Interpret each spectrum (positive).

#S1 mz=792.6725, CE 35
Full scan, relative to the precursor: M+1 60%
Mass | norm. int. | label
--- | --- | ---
95.0851 | 4 | C7H11+
109.1008 | 11 | C8H13+
135.1164 | 3 | 
265.2521 | 4 | C18H33O+
493.3892 | 100 | C30H53O5+
519.4045 | 20 | C32H55O5+
577.5190 | 5 | C37H69O4+
603.5348 | 29 | C39H71O4+
Interpretation: Ion C48H90NO7+, likely [M+NH4]+ of C48H86O7; structure open. Elutes at 565 s.

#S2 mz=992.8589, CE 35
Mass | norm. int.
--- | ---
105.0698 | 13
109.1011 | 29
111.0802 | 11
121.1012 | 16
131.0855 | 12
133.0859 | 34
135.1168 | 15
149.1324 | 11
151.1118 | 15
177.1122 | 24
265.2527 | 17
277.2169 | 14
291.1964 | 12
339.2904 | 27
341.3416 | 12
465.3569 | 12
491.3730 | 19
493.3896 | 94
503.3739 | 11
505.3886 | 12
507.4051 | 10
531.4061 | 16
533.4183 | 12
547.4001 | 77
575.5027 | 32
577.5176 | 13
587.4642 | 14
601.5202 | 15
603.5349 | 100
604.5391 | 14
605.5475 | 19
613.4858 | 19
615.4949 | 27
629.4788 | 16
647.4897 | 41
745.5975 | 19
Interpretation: Low-mass fragments fit 151.1118 C10H15O+, 149.1324 C11H17+, 135.1168 C10H15+, 133.0859 C6H13O3+, 131.0855 C10H11+, 121.1012 C9H13+, 111.0802 C7H11O+, 109.1011 C8H13+, 105.0698 C8H9+. No confident formula. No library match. The spectrum may be mixed. Elutes at 566 s.

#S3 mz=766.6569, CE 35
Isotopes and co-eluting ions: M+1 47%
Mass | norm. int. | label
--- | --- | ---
95.0852 | 6 | C7H11+
109.1008 | 20 | C8H13+
155.1063 | 4 | 
173.1169 | 8 | C9H17O3+
265.2524 | 4 | 
467.3738 | 100 | C28H51O5+
493.3897 | 98 | C30H53O5+
577.5198 | 63 | C37H69O4+
Interpretation: Ion formula probably C46H88NO7+. Elutes at 566 s.

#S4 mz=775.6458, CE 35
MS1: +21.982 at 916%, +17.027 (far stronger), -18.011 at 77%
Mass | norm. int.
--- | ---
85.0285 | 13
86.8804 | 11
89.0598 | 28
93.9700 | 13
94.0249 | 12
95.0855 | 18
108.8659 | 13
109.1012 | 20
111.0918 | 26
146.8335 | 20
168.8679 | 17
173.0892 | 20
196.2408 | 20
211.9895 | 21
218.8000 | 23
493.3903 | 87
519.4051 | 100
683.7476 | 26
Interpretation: Low-mass fragments fit 111.0918 C6H11N2+, 109.1012 C8H13+, 95.0855 C7H11+, 89.0598 C4H9O2+, 85.0285 C4H5O2+. No confident formula. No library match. Elutes at 568 s.

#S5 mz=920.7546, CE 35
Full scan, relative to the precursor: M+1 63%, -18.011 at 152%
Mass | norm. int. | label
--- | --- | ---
93.0697 | 18 | C7H9+
95.0853 | 31 | C7H11+
97.1010 | 11 | C7H13+
105.0696 | 11 | C8H9+
107.0853 | 13 | C8H11+
109.1010 | 21 | C8H13+
119.0854 | 10 | C9H11+
121.1010 | 22 | C9H13+
133.0857 | 11 | 
133.1010 | 11 | C10H13+
135.1167 | 13 | C10H15+
137.0959 | 10 | C9H13O+
151.1117 | 13 | C10H15O+
273.1850 | 12 | C18H25O2+
275.2005 | 29 | C18H27O2+
291.1956 | 32 | C18H27O3+
313.2739 | 20 | C19H37O3+
339.2901 | 19 | C21H39O3+
365.2334 | 14 | C21H33O5+
465.3582 | 16 | C28H49O5+
467.3728 | 11 | C28H51O5+
491.3741 | 13 | C30H51O5+
493.3892 | 24 | C30H53O5+
503.3752 | 9 | 
575.5037 | 100 | C37H67O4+
577.5192 | 84 | C37H69O4+
587.4672 | 26 | C37H63O5+
603.4622 | 36 | C37H63O6+
613.4832 | 40 | 
615.4980 | 15 | C39H67O5+
621.4731 | 27 | C37H65O7+
629.4778 | 49 | 
647.4880 | 48 | C39H67O7+
867.7089 | 10 | C55H95O7+ (loss of 2 H2O + NH3)
869.7210 | 9 | 
885.7175 | 16 | C55H97O8+ (loss of H2O + NH3)
Interpretation: Ion C55H102NO9+, likely [M+NH4]+ of C55H98O9; structure open. Elutes at 568 s.

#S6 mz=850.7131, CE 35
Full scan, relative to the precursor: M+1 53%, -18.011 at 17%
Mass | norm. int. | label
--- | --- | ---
91.0541 | 4 | C7H7+
93.0697 | 12 | C7H9+
95.0854 | 18 | C7H11+
105.0697 | 5 | C8H9+
107.0853 | 9 | C8H11+
109.1010 | 13 | C8H13+
121.1010 | 10 | C9H13+
123.1167 | 5 | C9H15+
133.1011 | 5 | C10H13+
135.1167 | 9 | C10H15+
139.1116 | 6 | C9H15O+
147.1167 | 6 | C11H15+
149.1324 | 8 | C11H17+
151.1118 | 5 | C10H15O+
161.1324 | 5 | C12H17+
243.2108 | 10 | C18H27+
257.2111 | 5 | C15H29O3+
259.2057 | 5 | C18H27O+
261.2214 | 18 | C18H29O+
277.2163 | 27 | C18H29O2+
317.2477 | 5 | C21H33O2+
517.4258 | 10 | C33H57O4+
521.4572 | 100 | C33H61O4+
533.4207 | 18 | C33H57O5+
543.4413 | 9 | 
545.4571 | 11 | C35H61O4+
559.4355 | 9 | 
561.4517 | 14 | C35H61O5+
571.4727 | 9 | 
573.4875 | 5 | C37H65O4+
587.4675 | 13 | 
589.4820 | 6 | C37H65O5+
599.5038 | 8 | 
615.4985 | 19 | 
781.6711 | 9 | 
799.6812 | 12 | 
Interpretation: Ion formula probably C51H96NO8+. Elutes at 568 s.

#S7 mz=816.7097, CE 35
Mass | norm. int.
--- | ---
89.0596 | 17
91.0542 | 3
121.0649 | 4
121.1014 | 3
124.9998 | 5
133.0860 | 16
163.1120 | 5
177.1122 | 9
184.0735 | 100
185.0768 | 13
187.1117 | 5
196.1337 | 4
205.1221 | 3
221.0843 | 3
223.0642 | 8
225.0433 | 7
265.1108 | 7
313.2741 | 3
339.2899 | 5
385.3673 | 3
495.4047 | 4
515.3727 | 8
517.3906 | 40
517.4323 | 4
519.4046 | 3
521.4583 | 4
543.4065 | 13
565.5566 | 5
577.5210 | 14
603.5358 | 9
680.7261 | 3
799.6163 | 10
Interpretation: Low-mass fragments fit 133.0860 C6H13O3+, 89.0596 C4H9O2+. No confident formula. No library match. Elutes at 568 s.

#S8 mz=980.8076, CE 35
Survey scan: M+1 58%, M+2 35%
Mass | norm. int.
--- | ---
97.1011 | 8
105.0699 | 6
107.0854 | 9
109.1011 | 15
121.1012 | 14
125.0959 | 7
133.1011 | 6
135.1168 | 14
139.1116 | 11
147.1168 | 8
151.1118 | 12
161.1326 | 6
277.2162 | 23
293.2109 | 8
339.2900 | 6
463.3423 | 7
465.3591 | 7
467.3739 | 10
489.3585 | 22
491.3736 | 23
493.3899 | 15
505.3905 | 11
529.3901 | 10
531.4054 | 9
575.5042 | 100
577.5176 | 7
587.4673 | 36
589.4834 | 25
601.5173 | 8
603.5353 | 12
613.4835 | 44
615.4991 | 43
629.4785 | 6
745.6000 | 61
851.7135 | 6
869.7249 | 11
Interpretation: Low-mass fragments fit 161.1326 C12H17+, 151.1118 C10H15O+, 147.1168 C11H15+, 139.1116 C9H15O+, 135.1168 C10H15+, 133.1011 C10H13+, 125.0959 C8H13O+, 121.1012 C9H13+, 109.1011 C8H13+, 107.0854 C8H11+, 105.0699 C8H9+, 97.1011 C7H13+. No confident formula. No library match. Elutes at 569 s.

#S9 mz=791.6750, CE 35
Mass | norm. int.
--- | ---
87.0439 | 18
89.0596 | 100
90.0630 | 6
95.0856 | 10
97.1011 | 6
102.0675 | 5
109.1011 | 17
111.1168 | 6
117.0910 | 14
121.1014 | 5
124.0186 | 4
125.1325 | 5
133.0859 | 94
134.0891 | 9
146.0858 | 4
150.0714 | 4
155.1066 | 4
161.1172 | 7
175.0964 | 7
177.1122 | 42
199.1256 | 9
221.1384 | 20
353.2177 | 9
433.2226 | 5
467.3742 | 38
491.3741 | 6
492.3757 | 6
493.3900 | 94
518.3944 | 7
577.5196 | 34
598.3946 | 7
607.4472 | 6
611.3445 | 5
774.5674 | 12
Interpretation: Low-mass fragments fit 161.1172 C8H17O3+, 133.0859 C6H13O3+, 117.0910 C6H13O2+, 111.1168 C8H15+, 109.1011 C8H13+, 97.1011 C7H13+, 95.0856 C7H11+, 89.0596 C4H9O2+, 87.0439 C4H7O2+. No confident formula. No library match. The spectrum may be mixed. Elutes at 570 s.

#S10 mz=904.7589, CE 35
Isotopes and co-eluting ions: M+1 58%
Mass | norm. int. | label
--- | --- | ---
93.0698 | 19 | C7H9+
95.0855 | 28 | C7H11+
105.0699 | 12 | C8H9+
107.0854 | 11 | C8H11+
109.1011 | 23 | C8H13+
121.1011 | 20 | C9H13+
123.1168 | 12 | C9H15+
133.1011 | 12 | C10H13+
135.1169 | 13 | C10H15+
139.1119 | 12 | C9H15O+
147.1173 | 9 | C11H15+
151.1121 | 11 | C10H15O+
161.1326 | 11 | C12H17+
173.1330 | 9 | C13H17+
259.2060 | 13 | C18H27O+
261.2211 | 11 | C18H29O+
275.2007 | 17 | C18H27O2+
277.2164 | 59 | C18H29O2+
293.2111 | 14 | C18H29O3+
333.2434 | 12 | C21H33O3+
491.3759 | 12 | C33H49NO2+•
505.3890 | 14 | C31H53O5+
533.4192 | 11 | C33H57O5+
547.4728 | 65 | C35H63O4+
561.4511 | 16 | C35H61O5+
575.5032 | 100 | C37H67O4+
577.5189 | 16 | C37H69O4+
587.4677 | 84 | C37H63O5+
589.4819 | 29 | C37H65O5+
605.4740 | 9 | 
613.4835 | 71 | 
615.4985 | 58 | C39H67O5+
631.4935 | 11 | C39H67O6+
851.7108 | 12 | C55H95O6+ (loss of 2 H2O + NH3)
853.7174 | 19 | C54H95NO6+•
869.7211 | 30 | C55H97O7+ (loss of H2O + NH3)
Interpretation: Ion formula probably C55H102NO8+. Elutes at 570 s.

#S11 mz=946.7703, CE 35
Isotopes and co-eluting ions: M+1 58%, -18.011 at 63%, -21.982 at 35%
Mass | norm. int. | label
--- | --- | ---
95.0855 | 31 | C7H11+
105.0699 | 13 | C8H9+
107.0854 | 12 | C8H11+
109.1011 | 23 | C8H13+
119.0855 | 15 | C9H11+
121.1012 | 17 | C9H13+
135.1169 | 13 | C10H15+
147.1170 | 11 | C11H15+
151.1118 | 14 | C10H15O+
265.2533 | 10 | C18H33O+
273.1853 | 13 | C18H25O2+
275.2010 | 19 | C18H27O2+
277.2167 | 10 | C18H29O2+
289.1803 | 22 | C18H25O3+
291.1958 | 31 | C18H27O3+
339.2904 | 38 | C21H39O3+
365.2340 | 11 | C24H31NO2+•
491.3741 | 22 | C30H51O5+
493.3903 | 16 | 
529.3896 | 13 | C33H53O5+
531.4056 | 17 | C33H55O5+
577.5200 | 44 | C37H69O4+
601.5197 | 82 | C39H69O4+
603.5354 | 68 | C39H71O4+
605.5513 | 19 | C39H73O4+
611.4677 | 15 | 
613.4835 | 59 | C39H65O5+
615.4987 | 16 | C39H67O5+
629.4781 | 100 | C39H65O6+
645.4739 | 32 | C39H65O7+
647.4888 | 69 | C39H67O7+
673.5003 | 12 | 
893.7225 | 12 | C57H97O7+ (loss of 2 H2O + NH3)
895.7370 | 14 | 
911.7315 | 22 | C57H99O8+ (loss of H2O + NH3)
946.7654 | 20 | precursor
Interpretation: Ion formula probably C57H104NO9+. Elutes at 571 s.

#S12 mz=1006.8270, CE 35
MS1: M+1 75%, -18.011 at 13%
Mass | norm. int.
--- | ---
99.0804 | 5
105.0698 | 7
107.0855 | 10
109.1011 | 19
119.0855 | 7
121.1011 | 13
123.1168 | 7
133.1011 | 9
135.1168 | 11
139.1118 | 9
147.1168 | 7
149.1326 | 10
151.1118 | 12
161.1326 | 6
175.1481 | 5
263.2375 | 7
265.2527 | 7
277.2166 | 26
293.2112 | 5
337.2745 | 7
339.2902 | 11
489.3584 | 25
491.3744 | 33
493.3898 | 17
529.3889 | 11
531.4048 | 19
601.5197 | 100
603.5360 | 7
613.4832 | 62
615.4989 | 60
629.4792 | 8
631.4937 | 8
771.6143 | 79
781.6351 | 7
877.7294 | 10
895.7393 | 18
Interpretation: Low-mass fragments fit 161.1326 C12H17+, 151.1118 C10H15O+, 149.1326 C11H17+, 147.1168 C11H15+, 139.1118 C9H15O+, 135.1168 C10H15+, 133.1011 C10H13+, 123.1168 C9H15+, 121.1011 C9H13+, 119.0855 C9H11+, 109.1011 C8H13+, 107.0855 C8H11+, 105.0698 C8H9+. No confident formula. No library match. Elutes at 571 s.

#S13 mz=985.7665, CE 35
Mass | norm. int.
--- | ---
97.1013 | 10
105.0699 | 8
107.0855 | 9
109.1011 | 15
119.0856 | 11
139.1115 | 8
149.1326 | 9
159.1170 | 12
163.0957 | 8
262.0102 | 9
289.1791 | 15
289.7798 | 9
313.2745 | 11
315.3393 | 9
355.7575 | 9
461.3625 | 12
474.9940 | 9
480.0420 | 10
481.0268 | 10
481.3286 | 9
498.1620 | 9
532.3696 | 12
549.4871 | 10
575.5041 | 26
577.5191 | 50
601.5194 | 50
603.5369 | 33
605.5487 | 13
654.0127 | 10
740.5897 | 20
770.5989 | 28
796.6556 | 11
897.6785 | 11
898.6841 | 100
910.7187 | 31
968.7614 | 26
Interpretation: Low-mass fragments fit 159.1170 C12H15+, 149.1326 C11H17+, 139.1115 C9H15O+, 119.0856 C9H11+, 109.1011 C8H13+, 107.0855 C8H11+, 105.0699 C8H9+, 97.1013 C7H13+. No confident formula. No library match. Elutes at 571 s.

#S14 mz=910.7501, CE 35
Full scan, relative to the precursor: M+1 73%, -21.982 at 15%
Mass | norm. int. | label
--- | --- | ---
93.0698 | 16 | C7H9+
95.0854 | 26 | C7H11+
105.0698 | 16 | C8H9+
107.0854 | 12 | C8H11+
109.1010 | 13 | C8H13+
119.0854 | 18 | C9H11+
121.1010 | 14 | C9H13+
123.1167 | 9 | C9H15+
131.0854 | 9 | C10H11+
133.1011 | 23 | C10H13+
135.1168 | 14 | C10H15+
145.1012 | 12 | C11H13+
147.1167 | 14 | C11H15+
149.1326 | 8 | C11H17+
159.1168 | 9 | C12H15+
161.1324 | 15 | C12H17+
173.1324 | 8 | C13H17+
185.1327 | 7 | C14H17+
199.1482 | 7 | C15H19+
231.2112 | 8 | C17H27+
241.1952 | 16 | C18H25+
259.2057 | 46 | C18H27O+
261.2215 | 9 | C18H29O+
315.2327 | 13 | C21H31O2+
335.2195 | 18 | 
336.2226 | 7 | 
337.2738 | 16 | C21H37O3+
521.4380 | 7 | 
593.4583 | 12 | C39H61O4+
595.4732 | 77 | C39H63O4+
597.4882 | 29 | C39H65O4+
599.5046 | 58 | C39H67O4+
613.4829 | 9 | C39H65O5+
628.4654 | 13 | 
857.7044 | 14 | C57H93O5+ (loss of 2 H2O + NH3)
875.7125 | 100 | C57H95O6+ (loss of H2O + NH3)
Interpretation: Ion C57H100NO7+, likely [M+NH4]+ of C57H96O7; structure open. Class: Glycerolipids. Elutes at 571 s.

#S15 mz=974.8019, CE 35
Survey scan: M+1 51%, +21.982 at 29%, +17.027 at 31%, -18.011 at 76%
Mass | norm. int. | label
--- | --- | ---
252.2688 | 9 | C17H34N+
264.2688 | 100 | C18H34N+
282.2792 | 11 | C18H36NO+
603.5350 | 4 | C39H71O4+
614.6237 | 15 | C42H80NO+
632.6347 | 56 | C42H82NO2+
956.7397 | 24 | 
Interpretation: Ion formula probably C59H108NO9+. Another ion of the same compound would help confirm this. Elutes at 571 s.

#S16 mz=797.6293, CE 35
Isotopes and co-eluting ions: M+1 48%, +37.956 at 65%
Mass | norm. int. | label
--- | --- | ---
95.0855 | 1 | C7H11+
109.1010 | 2 | C8H13+
135.1168 | 1 | C10H15+
175.0964 | 1 | C8H15O4+
195.0993 | 2 | C9H16NaO3+
213.1120 | 2 | C11H17O4+
214.1158 | 1 | 
221.1155 | 1 | C11H18NaO3+
247.2414 | 1 | C18H31+
493.3900 | 2 | C30H53O5+
495.3696 | 1 | C29H51O6+
496.3725 | 2 | 
497.3860 | 1 | 
498.3889 | 2 | 
510.3895 | 1 | 
515.3717 | 10 | 
524.3990 | 1 | 
577.5176 | 1 | 
592.5431 | 1 | 
603.5378 | 1 | 
605.5482 | 1 | 
606.5545 | 2 | 
625.5190 | 2 | C41H69O4+
762.6340 | 2 | 
797.6277 | 100 | precursor
Interpretation: Ion formula probably C48H86NaO7+. Elutes at 571 s.

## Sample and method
Organism: Homo sapiens
Mass spectrometer: Obitrap ID-X Tribrid
Decomposition stage: Fresh
Method: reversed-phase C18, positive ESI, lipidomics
Material: tibial bone
Clinical group: deceased body donor
Time: 2-10 days (fresh, pre-placement)
Project: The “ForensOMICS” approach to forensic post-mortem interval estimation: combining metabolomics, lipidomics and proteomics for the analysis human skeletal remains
